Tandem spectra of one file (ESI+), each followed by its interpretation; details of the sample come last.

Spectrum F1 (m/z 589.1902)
113.022 [14]
177.056 [3]
185.045 [23] "C8H9O5+"
201.040 [48] "C8H9O6+"
201.055 [18] "C12H9O3+"
219.066 [7] "C12H11O4+"
232.073 [5]
275.276 [3]
352.989 [8]
363.110 [4]
371.002 [7] "C15H8NaO10+"
378.047 [4]
379.107 [16]
387.153 [4]
433.019 [5]
467.459 [4]
589.188 [100] "precursor"
-> Best ion formula, uncertain: C27H34NaO13+. This scan alone may not settle the call. RT = 2.6 min

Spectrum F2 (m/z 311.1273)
107.050 [7]
137.060 [62] "C8H9O2+"
138.065 [6]
151.041 [10]
161.060 [18] "C10H9O2+"
187.075 [25] "C12H11O2+"
191.086 [19] "C15H11+"
192.913 [8]
219.081 [42] "C16H11O+"
220.089 [8]
220.909 [7]
247.075 [24] "C17H11O2+"
248.900 [17]
251.106 [100] "C17H15O2+"
252.110 [26]
253.122 [9] "C17H17O2+"
266.911 [11]
279.101 [55] "C18H15O3+"
280.106 [18]
288.933 [7]
296.108 [6]
311.127 [43] "precursor"
-> Best ion formula, uncertain: C19H19O4+. This scan alone may not settle the call. RT = 2.7 min

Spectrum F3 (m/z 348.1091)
84.045 [3]
242.083 [3]
302.071 [5]
302.102 [100] "C16H16NO5+"
303.105 [18]
330.096 [14] "C17H16NO6+"
-> Ion formula C17H18NO7+; adduct and structure open. This scan alone may not settle the call. RT = 2.7 min

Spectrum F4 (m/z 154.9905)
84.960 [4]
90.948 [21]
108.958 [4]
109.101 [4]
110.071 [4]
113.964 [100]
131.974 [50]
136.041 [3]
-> Likely inorganic or metal-containing ion. RT = 2.6 min

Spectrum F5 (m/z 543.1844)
137.060 [63] "C8H9O2+"
138.065 [6]
161.060 [11] "C10H9O2+"
175.076 [21] "C11H11O2+"
184.052 [5]
187.076 [8] "C12H11O2+"
199.078 [6]
203.052 [13] "C6H12NaO6+"
211.073 [26] "C12H12NaO2+"
212.080 [5]
251.106 [13] "C17H15O2+"
279.106 [12]
291.106 [5] "C10H20NaO8+"
292.113 [4]
311.127 [21]
312.135 [5]
323.133 [5]
333.109 [14] "C19H18NaO4+"
345.116 [8]
363.121 [8] "C20H20NaO5+"
365.143 [6]
543.183 [100] "precursor"
-> [M+Na]+ of C26H32O11; a weak lead is COc1cc(C2Oc3c(OC)cc(C=CCOC4OC(CO)C(O)C(O)C4O)cc3C2CO)ccc1O or something close to it. Class: 2-arylbenzofuran flavonoids. RT = 2.6 min.
Structure candidates for C26H32O11 [M+Na]+, most likely first: COc1cc(C2Oc3c(OC)cc(C=CCOC4OC(CO)C(O)C(O)C4O)cc3C2CO)ccc1O 0.35; Dehydrodiconiferyl alcohol 4-O-beta-D-glucopyranoside, COc1cc(C2Oc3c(OC)cc(C=CCO)cc3C2CO)ccc1OC1OC(CO)C(O)C(O)C1O 0.08; other 0.57

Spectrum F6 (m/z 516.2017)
76.022 [49] "C2H6NS+"
89.060 [9] "C4H9O2+"
116.018 [9]
130.051 [6]
131.086 [7] "C10H11+"
133.087 [5]
137.061 [5]
140.068 [34]
144.013 [6]
145.102 [5] "C11H13+"
149.097 [7]
162.022 [61] "C5H8NO3S+"
179.049 [100]
209.120 [24] "C9H21O3S+"
233.062 [10]
237.269 [5]
266.900 [5]
281.157 [4] "C16H25O2S+"
295.098 [6] "C10H19N2O6S+"
308.096 [7]
365.307 [4]
369.154 [7] "C18H25O8+"
-> Ion C22H34N3O9S+, likely [M+H]+ of C22H33N3O9S; structure open. Class: Carboxylic acids and derivatives. RT = 2.7 min.
Structure candidates for C22H33N3O9S [M+H]+, most likely first: CCC=CCC1C(=O)CC(SCC(NC(=O)CCC(N)C(=O)O)C(=O)NCC(=O)O)C1CC(=O)O (in silico) 0.06; CCC=CC(SCC(NC(=O)CCC(N)C(=O)O)C(=O)NCC(=O)O)C1C(=O)CCC1CC(=O)O (in silico) 0.04; other 0.90

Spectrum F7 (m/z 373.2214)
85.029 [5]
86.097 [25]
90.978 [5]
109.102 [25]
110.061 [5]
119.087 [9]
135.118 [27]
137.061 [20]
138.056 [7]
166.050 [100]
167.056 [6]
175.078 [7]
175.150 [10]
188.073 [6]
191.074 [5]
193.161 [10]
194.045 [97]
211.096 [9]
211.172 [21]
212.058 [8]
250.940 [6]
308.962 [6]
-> Fragments with one fitting formula: 110.061 C6H8NO+, 86.097 C5H12N+. Commonly read as 86.097 (leucine or isoleucine immonium), though other structures fit. No formula scored well. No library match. RT = 2.7 min

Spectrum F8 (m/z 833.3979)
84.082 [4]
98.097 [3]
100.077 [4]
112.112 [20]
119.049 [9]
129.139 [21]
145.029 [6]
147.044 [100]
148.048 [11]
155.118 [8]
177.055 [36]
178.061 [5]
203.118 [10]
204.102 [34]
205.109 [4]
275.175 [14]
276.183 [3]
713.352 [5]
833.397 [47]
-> Fragments with one fitting formula: 129.139 C7H17N2+, 112.112 C7H14N+. No formula scored well. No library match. RT = 2.5 min

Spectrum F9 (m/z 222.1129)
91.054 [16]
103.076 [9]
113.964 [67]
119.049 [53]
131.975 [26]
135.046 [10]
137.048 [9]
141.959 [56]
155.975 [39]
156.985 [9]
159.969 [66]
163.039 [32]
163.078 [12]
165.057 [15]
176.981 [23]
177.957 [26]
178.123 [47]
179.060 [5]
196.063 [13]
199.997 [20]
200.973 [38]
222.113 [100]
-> Ion formula C12H16NO3+; adduct and structure open. This scan alone may not settle the call. Some main peaks are unassigned, so the spectrum may be mixed. RT = 2.7 min

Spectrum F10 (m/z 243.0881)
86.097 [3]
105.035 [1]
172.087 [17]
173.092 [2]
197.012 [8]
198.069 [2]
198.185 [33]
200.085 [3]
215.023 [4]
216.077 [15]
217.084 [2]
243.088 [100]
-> [M+H]+ of C12H10N4O2, probably lumichrome, Cc1cc2nc3[nH]c(=O)[nH]c(=O)c3nc2cc1C. RT = 2.7 min

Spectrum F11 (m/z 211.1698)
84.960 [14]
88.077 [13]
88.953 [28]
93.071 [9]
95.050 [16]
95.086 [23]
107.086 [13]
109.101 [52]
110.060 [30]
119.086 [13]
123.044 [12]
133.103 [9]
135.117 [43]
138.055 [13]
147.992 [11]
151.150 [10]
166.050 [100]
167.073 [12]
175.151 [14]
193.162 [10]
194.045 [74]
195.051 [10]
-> Ion formula C13H23O2+; adduct and structure open. This scan alone may not settle the call. Some main peaks are unassigned, so the spectrum may be mixed. RT = 2.7 min

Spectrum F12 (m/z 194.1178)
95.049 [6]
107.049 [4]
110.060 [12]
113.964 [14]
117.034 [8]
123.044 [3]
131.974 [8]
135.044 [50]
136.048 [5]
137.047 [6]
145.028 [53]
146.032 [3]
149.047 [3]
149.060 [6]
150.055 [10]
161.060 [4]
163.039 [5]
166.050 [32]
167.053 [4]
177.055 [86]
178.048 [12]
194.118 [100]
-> Ion formula C11H16NO2+; adduct and structure open. This scan alone may not settle the call. Some main peaks are unassigned, so the spectrum may be mixed. RT = 2.6 min

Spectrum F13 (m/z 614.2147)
76.022 [41] "C2H6NS+"
84.045 [3]
86.097 [3]
98.097 [5] "C6H12N+"
115.076 [5] "C6H11O2+"
116.018 [9] "C4H6NOS+"
130.051 [5]
138.057 [4]
144.013 [12] "CH6NO7+"
162.022 [58] "C5H8NO3S+"
166.050 [32] "C8H8NO3+"
177.057 [3]
179.048 [100]
180.053 [4]
209.082 [5] "C12H9N4+"
233.059 [26]
263.142 [4]
307.128 [63]
308.091 [81]
308.133 [10]
309.098 [14]
-> Best ion formula, uncertain: C25H36N5O11S+. Class: Carboxylic acids and derivatives. RT = 2.6 min

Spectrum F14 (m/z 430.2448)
81.070 [6] "C6H9+"
84.081 [6] "C5H10N+"
87.045 [4]
89.060 [20] "C4H9O2+"
99.045 [5] "C5H7O2+"
102.091 [7] "C5H12NO+"
115.039 [11] "C5H7O3+"
123.117 [22] "C9H15+"
133.086 [21] "C6H13O3+"
147.081 [12] "C10H11O+"
159.065 [23] "C7H11O4+"
176.094 [4]
216.123 [100] "C10H18NO4+"
217.127 [12]
430.243 [37] "precursor"
-> Tentatively COC(=O)CCC(=O)OCCN1C(C)(C)CC(OC(=O)CCC(=O)OC)CC1(C)C (C21H35NO8, [M+H]+). RT = 2.6 min.
Structure candidates for C21H35NO8 [M+H]+, most likely first: COC(=O)CCC(=O)OCCN1C(C)(C)CC(OC(=O)CCC(=O)OC)CC1(C)C 0.65; other 0.35

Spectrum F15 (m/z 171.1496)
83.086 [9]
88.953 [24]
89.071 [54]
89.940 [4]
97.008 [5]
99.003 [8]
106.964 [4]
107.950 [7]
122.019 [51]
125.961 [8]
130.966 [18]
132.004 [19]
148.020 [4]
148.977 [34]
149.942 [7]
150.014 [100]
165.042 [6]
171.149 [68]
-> Best ion formula, uncertain: C9H19N2O+. The call may need more than this one scan. Some main peaks are unassigned, so the spectrum may be mixed. RT = 2.7 min

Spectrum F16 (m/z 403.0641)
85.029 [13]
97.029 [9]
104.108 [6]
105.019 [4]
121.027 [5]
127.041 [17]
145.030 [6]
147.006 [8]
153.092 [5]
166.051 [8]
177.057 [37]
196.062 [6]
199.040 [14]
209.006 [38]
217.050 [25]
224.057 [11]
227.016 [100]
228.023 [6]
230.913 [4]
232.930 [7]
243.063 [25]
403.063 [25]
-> Fragments with one fitting formula: 104.108 C5H14NO+, 97.029 C5H5O2+, 85.029 C4H5O2+. No formula scored well. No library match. RT = 2.6 min

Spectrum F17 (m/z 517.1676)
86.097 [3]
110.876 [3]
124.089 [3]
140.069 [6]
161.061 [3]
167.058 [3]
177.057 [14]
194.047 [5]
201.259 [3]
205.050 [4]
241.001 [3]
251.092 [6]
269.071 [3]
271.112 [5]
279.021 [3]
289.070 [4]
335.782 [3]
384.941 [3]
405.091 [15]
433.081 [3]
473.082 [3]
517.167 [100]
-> Fragments with one fitting formula: 86.097 C5H12N+. Commonly read as 86.097 (leucine or isoleucine immonium), though other structures fit. No formula scored well. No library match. RT = 2.5 min

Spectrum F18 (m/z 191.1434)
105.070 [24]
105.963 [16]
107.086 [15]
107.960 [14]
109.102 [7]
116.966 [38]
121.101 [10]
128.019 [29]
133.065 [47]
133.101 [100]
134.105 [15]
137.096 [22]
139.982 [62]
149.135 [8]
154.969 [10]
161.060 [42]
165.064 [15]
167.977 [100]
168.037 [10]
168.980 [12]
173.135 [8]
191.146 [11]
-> Ion formula C13H19O+; adduct and structure open. Some main peaks are unassigned, so the spectrum may be mixed. RT = 2.7 min

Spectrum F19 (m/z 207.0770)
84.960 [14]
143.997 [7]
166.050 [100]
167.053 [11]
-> Ranked ion formulas (unconfirmed): C10H11N2O3+ 0.65. If right, neutral C10H10N2O3, [M+H]+. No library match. RT = 2.6 min

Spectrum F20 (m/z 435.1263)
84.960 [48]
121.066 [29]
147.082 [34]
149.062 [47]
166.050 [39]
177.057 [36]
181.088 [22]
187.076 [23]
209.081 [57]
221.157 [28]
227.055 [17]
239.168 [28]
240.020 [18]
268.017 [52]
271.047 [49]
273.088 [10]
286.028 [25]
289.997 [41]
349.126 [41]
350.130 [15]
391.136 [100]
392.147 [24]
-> Losses from the precursor: CO2 to 391.136, C3H2O3 to 349.126. No formula scored well. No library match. RT = 2.6 min

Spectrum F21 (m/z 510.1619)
137.061 [4]
140.068 [16]
287.080 [3]
302.071 [5] "C8H16NO11+"
302.102 [100] "C16H16NO5+"
303.105 [22]
330.097 [44] "C17H16NO6+"
331.106 [8]
348.109 [9] "C17H18NO7+"
-> Ion C23H28NO12+, likely [M+H]+ of C23H27NO12; structure open. This scan alone may not settle the call. RT = 2.7 min

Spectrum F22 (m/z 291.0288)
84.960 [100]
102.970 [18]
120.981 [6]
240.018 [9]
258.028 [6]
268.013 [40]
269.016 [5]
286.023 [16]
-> Probably not a sample metabolite as such: calcium adduct ion, CaC11H11N2O5+. RT = 2.5 min

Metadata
Source: Zea mays
Instrument: Q-Exactive
Study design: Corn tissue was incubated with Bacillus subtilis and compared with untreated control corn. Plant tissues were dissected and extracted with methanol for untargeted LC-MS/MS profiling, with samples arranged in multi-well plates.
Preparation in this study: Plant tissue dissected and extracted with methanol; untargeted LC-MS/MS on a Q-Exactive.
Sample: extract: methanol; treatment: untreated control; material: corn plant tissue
Data set: Corn-Bacillus Interaction V
Keywords: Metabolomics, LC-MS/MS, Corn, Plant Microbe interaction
